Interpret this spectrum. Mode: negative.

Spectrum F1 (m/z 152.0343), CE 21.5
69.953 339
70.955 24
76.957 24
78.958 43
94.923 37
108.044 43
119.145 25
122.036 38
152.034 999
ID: Neutral losses: CO2 to 108.044. It comes off at 35.7 min.

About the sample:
Species: Solanum lycopersicum
Acquired on: Thermo Q Exactive Plus Orbitrap
Extract: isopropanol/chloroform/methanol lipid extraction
Method: C30 reversed phase, negative mode
Strain: Moneymaker
Material: roots
Treatment: hypoxia (48 h waterlogging)
Sample: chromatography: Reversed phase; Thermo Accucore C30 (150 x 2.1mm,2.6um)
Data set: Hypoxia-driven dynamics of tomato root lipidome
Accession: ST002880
